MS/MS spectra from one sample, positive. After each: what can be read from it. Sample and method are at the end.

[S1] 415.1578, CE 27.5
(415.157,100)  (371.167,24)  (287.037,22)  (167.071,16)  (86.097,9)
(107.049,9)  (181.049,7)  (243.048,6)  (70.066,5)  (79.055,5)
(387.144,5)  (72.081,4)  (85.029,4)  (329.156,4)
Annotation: By mass alone: 167.071 C9H11O3+, 107.049 C7H7O+, 85.029 C4H5O2+, 79.055 C6H7+.

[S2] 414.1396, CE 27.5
(85.029,100) [C4H5O2+]  (127.039,97) [C6H7O3+]  (97.029,73) [C5H5O2+]  (100.113,62) [C6H14N+]  (105.019,57) [C3H5O4+]
(69.034,51) [C4H5O+]  (87.008,49) [C3H3O3+]  (109.029,44) [C6H5O2+]  (145.050,44) [C6H9O4+]  (81.034,37) [C5H5O+]
(182.155,33) [C11H20NO+]  (210.149,31) [C12H20NO2+]  (131.050,30) [C9H7O+]  (105.070,25) [C8H9+]
Annotation: Ion C18H24NO10+, likely [M+H]+ of C18H23NO10; structure open.

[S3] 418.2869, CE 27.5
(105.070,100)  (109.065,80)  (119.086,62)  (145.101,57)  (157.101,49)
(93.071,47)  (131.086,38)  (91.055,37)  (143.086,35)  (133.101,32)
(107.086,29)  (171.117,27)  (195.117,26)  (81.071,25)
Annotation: By mass alone: 171.117 C13H15+, 157.101 C12H13+, 145.101 C11H13+, 143.086 C11H11+, 133.101 C10H13+, 131.086 C10H11+, 119.086 C9H11+, 109.065 C7H9O+, 107.086 C8H11+, 105.070 C8H9+, 93.071 C7H9+, 91.055 C7H7+, 81.071 C6H9+. Formula candidates: C26H41ClNO+ 0.21.

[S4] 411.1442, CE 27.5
(163.039,100) [C9H7O3+]  (97.065,35) [C6H9O+]  (135.044,27) [C8H7O2+]  (145.029,15) [C9H5O2+]  (117.034,13) [C8H5O+]
(89.039,13) [C7H5+]  (161.060,6) [C10H9O2+]  (79.055,4) [C6H7+]  (107.050,3)  (367.118,2)
Annotation: Ion C23H23O7+, likely [M+H]+ of C23H22O7; structure open.

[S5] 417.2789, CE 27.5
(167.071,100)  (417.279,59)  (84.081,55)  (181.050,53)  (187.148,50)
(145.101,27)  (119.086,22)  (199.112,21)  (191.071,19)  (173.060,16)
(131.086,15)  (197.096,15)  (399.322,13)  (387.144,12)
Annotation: Formula candidates: C21H41N2O4S+ 0.81. If right, neutral C21H40N2O4S, [M+H]+. If C21H41N2O4S+: fragments: 199.112 C14H15O+, 191.071 C11H11O3+, 187.148 C14H19+, 181.050 C9H9O4+, 173.060 C11H9O2+, 167.071 C9H11O3+, 145.101 C11H13+, 131.086 C10H11+, 119.086 C9H11+, 84.081 C5H10N+.

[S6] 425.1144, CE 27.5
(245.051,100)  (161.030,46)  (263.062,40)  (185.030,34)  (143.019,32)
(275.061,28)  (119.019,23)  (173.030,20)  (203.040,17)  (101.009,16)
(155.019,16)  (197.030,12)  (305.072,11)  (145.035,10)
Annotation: Mass differences fit C6H10O5 to 263.062, C6H12O6 to 245.051, C12H20O10 to 101.009.

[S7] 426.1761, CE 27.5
(70.066,100) [C4H8N+]  (112.076,19) [C6H10NO+]  (91.055,16) [C7H7+]  (274.129,14) [C12H20NO6+]  (95.050,11) [C6H7O+]
(67.055,9) [C5H7+]  (382.186,7)  (179.034,5) [C9H7O4+]  (256.118,4)  (426.178,3) [precursor]
(94.066,3)  (238.107,3)  (69.071,2)  (130.087,2)
Annotation: Ion C20H28NO9+, likely [M+H]+ of C20H27NO9; structure open.

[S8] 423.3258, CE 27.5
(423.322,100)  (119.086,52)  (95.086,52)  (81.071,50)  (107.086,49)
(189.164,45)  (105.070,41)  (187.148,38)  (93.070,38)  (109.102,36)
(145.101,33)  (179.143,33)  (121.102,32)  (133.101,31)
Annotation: By mass alone: 145.101 C11H13+, 133.101 C10H13+, 121.102 C9H13+, 119.086 C9H11+, 109.102 C8H13+, 107.086 C8H11+, 105.070 C8H9+, 95.086 C7H11+, 93.070 C7H9+.

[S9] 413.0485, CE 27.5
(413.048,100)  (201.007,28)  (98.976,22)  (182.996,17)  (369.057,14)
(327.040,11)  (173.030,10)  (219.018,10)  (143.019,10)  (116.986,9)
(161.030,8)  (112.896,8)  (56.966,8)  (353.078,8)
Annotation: No annotation.

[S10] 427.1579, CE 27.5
(150.078,100) [C6H8N5+]  (295.115,19) [C11H15N6O4+]
Annotation: Tentatively CC(O)C(NC(=O)N(C)c1ncnc2c1ncn2C1OC(CO)C(O)C1O)C(=O)O (C16H22N6O8, [M+H]+). Likely class: Purine nucleosides.
Candidates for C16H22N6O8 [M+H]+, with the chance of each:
  68% CC(O)C(NC(=O)N(C)c1ncnc2c1ncn2C1OC(CO)C(O)C1O)C(=O)O
  4% CN(C(=O)NC1OCC(O)C1O)c1ncnc2c1ncn2C1OC(CO)C(O)C1O
  3% CC(O)C(NC(=O)N(C)c1ncnc2c1ncn2C1(CO)OCC(O)C1O)C(=O)O
  25% not listed

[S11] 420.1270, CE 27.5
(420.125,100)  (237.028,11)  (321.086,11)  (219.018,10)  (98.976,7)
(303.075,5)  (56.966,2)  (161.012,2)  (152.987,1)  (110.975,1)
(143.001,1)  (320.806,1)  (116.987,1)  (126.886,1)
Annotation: Unknown.

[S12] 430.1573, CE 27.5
(136.062,100) [C5H6N5+]  (430.157,5) [precursor]  (85.029,3)  (268.104,2)
Annotation: [M+H]+ of C16H23N5O9; a weak lead is Nc1ncnc2c1ncn2C1OC(CO)C(OC2OC(CO)C(O)C(O)C2O)C1O or something close to it.
Candidates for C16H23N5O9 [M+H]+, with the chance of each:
  24% Nc1ncnc2c1ncn2C1OC(CO)C(OC2OC(CO)C(O)C(O)C2O)C1O
  7% Nc1ncnc2c1ncn2C1OC(COC2OC(CO)C(O)C(O)C2O)C(O)C1O (in silico)
  69% not listed

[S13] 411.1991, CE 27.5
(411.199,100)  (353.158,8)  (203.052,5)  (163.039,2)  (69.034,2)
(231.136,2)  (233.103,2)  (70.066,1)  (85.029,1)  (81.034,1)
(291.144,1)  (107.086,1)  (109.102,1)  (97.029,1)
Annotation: Mass differences fit C6H12O6 to 231.136. By mass alone: 109.102 C8H13+, 107.086 C8H11+, 97.029 C5H5O2+, 85.029 C4H5O2+.

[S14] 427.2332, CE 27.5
(265.180,100) [C16H25O3+]  (165.128,76) [C11H17O+]  (85.029,53) [C4H5O2+]  (247.170,45) [C16H23O2+]  (95.050,36) [C6H7O+]
(83.050,29) [C5H7O+]  (69.034,26) [C4H5O+]  (55.055,22) [C4H7+]  (97.029,17) [C5H5O2+]  (101.060,17) [C5H9O2+]
(107.086,14) [C8H11+]  (109.102,13) [C8H13+]  (81.034,13) [C5H5O+]  (109.065,13) [C7H9O+]
Annotation: Ion C22H35O8+, likely [M+H]+ of C22H34O8; structure open.

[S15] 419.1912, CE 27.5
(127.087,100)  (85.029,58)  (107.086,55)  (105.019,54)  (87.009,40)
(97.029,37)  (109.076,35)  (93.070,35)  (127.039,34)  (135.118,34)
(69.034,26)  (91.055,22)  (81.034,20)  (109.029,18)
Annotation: By mass alone: 135.118 C10H15+, 127.087 C6H11N2O+, 127.039 C6H7O3+, 109.076 C6H9N2+, 109.029 C6H5O2+, 107.086 C8H11+, 105.019 C3H5O4+, 97.029 C5H5O2+, 93.070 C7H9+, 91.055 C7H7+, 81.034 C5H5O+.

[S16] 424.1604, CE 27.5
(244.097,100) [C14H14NO3+]  (262.108,81) [C14H16NO4+]  (424.161,35) [precursor]  (198.092,5) [C13H12NO+]  (216.102,4) [C13H14NO2+]
(226.087,4)  (85.029,4)  (155.086,3)  (170.097,3)  (69.034,2)
(245.101,2)  (176.071,2)  (153.070,2)  (199.076,2)
Annotation: Ion C20H26NO9+, likely [M+H]+ of C20H25NO9; structure open.

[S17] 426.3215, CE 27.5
(214.180,100) [C12H24NO2+]  (116.107,16) [C6H14NO+]  (196.170,8) [C12H22NO+]  (95.086,8) [C7H11+]  (71.086,6) [C5H11+]
(81.071,5) [C6H9+]  (328.248,4) [C18H34NO4+]  (107.086,4)  (154.159,4)  (93.070,3)
(105.070,3)  (86.061,3)  (119.086,3)  (99.081,3)
Annotation: Best ion formula, uncertain: C24H44NO5+.

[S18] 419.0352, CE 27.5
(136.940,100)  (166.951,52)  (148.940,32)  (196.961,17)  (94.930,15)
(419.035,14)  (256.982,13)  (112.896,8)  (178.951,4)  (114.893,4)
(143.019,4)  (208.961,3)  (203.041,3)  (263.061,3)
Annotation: Likely inorganic or metal-containing ion.

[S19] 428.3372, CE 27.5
(428.337,100) [precursor]  (60.045,81) [C2H6NO+]  (138.091,52) [C8H12NO+]  (410.326,35) [C24H44NO4+]  (156.102,32) [C8H14NO2+]
(94.066,20) [C6H8N+]  (93.070,18) [C7H9+]  (82.066,17) [C5H8N+]  (95.050,16) [C6H7O+]  (126.092,13) [C7H12NO+]
(67.055,13) [C5H7+]  (110.097,12) [C7H12N+]  (81.071,12) [C6H9+]  (79.055,10) [C6H7+]
Annotation: Best ion formula, uncertain: C24H46NO5+.

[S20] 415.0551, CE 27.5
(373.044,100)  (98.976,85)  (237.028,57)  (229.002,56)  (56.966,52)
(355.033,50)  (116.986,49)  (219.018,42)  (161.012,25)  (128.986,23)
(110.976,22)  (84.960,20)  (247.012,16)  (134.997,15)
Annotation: Likely calcium adduct ion: CaC15H19O11+.

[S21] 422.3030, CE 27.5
(104.108,100) [C5H14NO+]  (86.097,28) [C5H12N+]  (184.074,24) [C5H15NO4P+]  (125.000,20) [C2H6O4P+]  (422.303,17) [precursor]
(60.082,12) [C3H10N+]  (71.074,3)  (98.985,3)  (149.024,2)  (193.050,2)
Annotation: Best ion formula, uncertain: C21H45NO5P+.
Candidates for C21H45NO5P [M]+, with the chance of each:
  10% CCCCCCCCCCCCCCCC(=O)OP(=O)(O)OCC[N+](C)(C)C
  90% not listed

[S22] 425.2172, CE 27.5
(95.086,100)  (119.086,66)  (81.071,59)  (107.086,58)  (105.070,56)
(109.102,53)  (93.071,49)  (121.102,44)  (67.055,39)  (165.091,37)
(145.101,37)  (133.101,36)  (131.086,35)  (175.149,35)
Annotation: By mass alone: 145.101 C11H13+, 133.101 C10H13+, 131.086 C10H11+, 121.102 C9H13+, 119.086 C9H11+, 109.102 C8H13+, 107.086 C8H11+, 105.070 C8H9+, 95.086 C7H11+, 93.071 C7H9+.

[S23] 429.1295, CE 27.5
(148.039,100) [C8H6NO2+]  (283.108,67) [C16H15N2O3+]  (369.108,44) [C19H17N2O6+]  (166.050,28) [C8H8NO3+]  (255.113,20) [C15H15N2O2+]
(387.119,19) [C19H19N2O7+]  (301.118,16) [C16H17N2O4+]  (65.039,14) [C5H5+]  (190.050,13) [C10H8NO3+]  (136.076,10) [C8H10NO+]
(120.045,9) [C7H6NO+]  (325.118,7) [C18H17N2O4+]  (122.060,7) [C7H8NO+]  (92.050,6) [C6H6N+]
Annotation: Best ion formula, uncertain: C21H21N2O8+.

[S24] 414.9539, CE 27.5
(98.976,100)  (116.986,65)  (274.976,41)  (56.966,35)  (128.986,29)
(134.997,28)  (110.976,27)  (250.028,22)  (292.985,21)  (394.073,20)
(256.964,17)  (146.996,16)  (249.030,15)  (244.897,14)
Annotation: Likely inorganic or metal-containing ion.

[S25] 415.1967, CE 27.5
(127.039,100) [C6H7O3+]  (81.034,55) [C5H5O+]  (105.070,38) [C8H9+]  (109.029,37) [C6H5O2+]  (187.060,36) [C8H11O5+]
(69.034,30) [C4H5O+]  (81.071,30) [C6H9+]  (93.071,30) [C7H9+]  (85.029,27) [C4H5O2+]  (147.117,26) [C11H15+]
(107.086,25) [C8H11+]  (217.123,22) [C14H17O2+]  (99.045,22) [C5H7O2+]  (133.101,21) [C10H13+]
Annotation: Ion C20H31O9+, likely [M+H]+ of C20H30O9; structure open.

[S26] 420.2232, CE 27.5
(163.039,100) [C9H7O3+]  (107.050,41) [C7H7O+]  (85.029,21) [C4H5O2+]  (127.039,19) [C6H7O3+]  (135.044,18) [C8H7O2+]
(209.082,15) [C11H13O4+]  (70.066,14)  (69.034,12) [C4H5O+]  (145.029,12) [C9H5O2+]  (223.133,12) [C13H19O3+]
(62.061,12)  (97.029,10) [C5H5O2+]  (137.060,10) [C8H9O2+]  (169.032,9)
Annotation: Best ion formula, uncertain: C19H34NO9+.

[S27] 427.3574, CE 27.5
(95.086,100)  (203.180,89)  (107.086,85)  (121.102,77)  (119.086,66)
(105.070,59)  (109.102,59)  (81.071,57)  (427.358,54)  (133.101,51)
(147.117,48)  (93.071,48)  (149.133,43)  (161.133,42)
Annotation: By mass alone: 161.133 C12H17+, 149.133 C11H17+, 147.117 C11H15+, 133.101 C10H13+, 121.102 C9H13+, 119.086 C9H11+, 109.102 C8H13+, 107.086 C8H11+, 105.070 C8H9+, 95.086 C7H11+, 93.071 C7H9+.

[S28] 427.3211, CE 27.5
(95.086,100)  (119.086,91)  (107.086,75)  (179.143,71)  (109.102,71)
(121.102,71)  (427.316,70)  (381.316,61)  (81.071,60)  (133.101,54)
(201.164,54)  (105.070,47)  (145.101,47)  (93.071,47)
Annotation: Mass differences fit CH2O2 to 381.316. By mass alone: 145.101 C11H13+, 133.101 C10H13+, 121.102 C9H13+, 119.086 C9H11+, 109.102 C8H13+, 107.086 C8H11+, 105.070 C8H9+, 95.086 C7H11+, 93.071 C7H9+.

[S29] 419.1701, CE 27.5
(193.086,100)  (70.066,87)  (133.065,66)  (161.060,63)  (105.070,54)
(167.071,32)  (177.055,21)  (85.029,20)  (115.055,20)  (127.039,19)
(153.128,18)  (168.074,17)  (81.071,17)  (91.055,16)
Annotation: By mass alone: 153.128 C10H17O+, 127.039 C6H7O3+, 115.055 C9H7+, 105.070 C8H9+, 91.055 C7H7+, 85.029 C4H5O2+, 81.071 C6H9+.

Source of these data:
Species named by the depositors: Perilla frutescens
MS platform: Q Exactive
Study: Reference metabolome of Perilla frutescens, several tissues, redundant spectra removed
